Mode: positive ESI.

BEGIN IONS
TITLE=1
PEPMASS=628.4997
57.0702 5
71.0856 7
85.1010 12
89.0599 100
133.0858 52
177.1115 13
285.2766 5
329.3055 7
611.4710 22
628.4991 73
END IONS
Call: Losses from the precursor: NH3 to 611.4710. Tentatively CCCCCCCCCCCCCCOCCOCCOCCOCCOCCOCCOCCOCCOCCO or a related isomer (C32H66O10, [M+NH4]+). Likely class: Organooxygen compounds. Confidence 0.68. It comes off at 672 s.
Structure candidates for C32H66O10 [M+NH4]+, most likely first: CCCCCCCCCCCCCCOCCOCCOCCOCCOCCOCCOCCOCCOCCO 0.68; something else 0.32

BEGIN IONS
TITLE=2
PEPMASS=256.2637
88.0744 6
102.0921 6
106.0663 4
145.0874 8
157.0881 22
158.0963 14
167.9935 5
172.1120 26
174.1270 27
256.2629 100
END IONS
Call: Best ion formula, uncertain: C16H34NO+. The call may need more than this one scan. It comes off at 652 s.

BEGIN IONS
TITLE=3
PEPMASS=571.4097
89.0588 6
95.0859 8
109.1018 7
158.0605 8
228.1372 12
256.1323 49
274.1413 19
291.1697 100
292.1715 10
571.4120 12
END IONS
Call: Fragments with one fitting formula: 109.1018 C8H13+, 95.0859 C7H11+, 89.0588 C4H9O2+. It comes off at 650 s.

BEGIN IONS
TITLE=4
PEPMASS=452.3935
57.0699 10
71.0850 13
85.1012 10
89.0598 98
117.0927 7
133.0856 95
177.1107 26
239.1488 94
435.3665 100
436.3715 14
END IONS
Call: Losses from the precursor: NH3 to 435.3665. Peaks explained: 435.3665 C24H51O6+, 239.1488 C10H23O6+. [M+NH4]+ of C24H50O6; probably CCCCCCCCCCCCCCOCCOCCOCCOCCOCCO or a near isomer. Likely class: Organooxygen compounds. Confidence 0.73. It comes off at 675 s.
Structure candidates for C24H50O6 [M+NH4]+, most likely first: CCCCCCCCCCCCCCOCCOCCOCCOCCOCCO 0.73; something else 0.27

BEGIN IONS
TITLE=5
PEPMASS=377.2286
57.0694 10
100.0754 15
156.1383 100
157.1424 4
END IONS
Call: Fragments with one fitting formula: 57.0694 C4H9+. Tentative formulas, best first: C17H33N2O7+ 0.55. It comes off at 663 s.

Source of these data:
Species: Streptomyces sp. BRA-346
MS platform: ESI-qQTOF Impact II
Medium: A1
Method: positive mode UPLC-MS/MS
Extract: ethyl acetate crude extract
Project: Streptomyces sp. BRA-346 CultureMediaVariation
Keywords: Marine Bacteria, Epoxyketone peptides, Proteasome inhibitors, Lipopeptides, Metabolomics, NP3_MS_Workflow
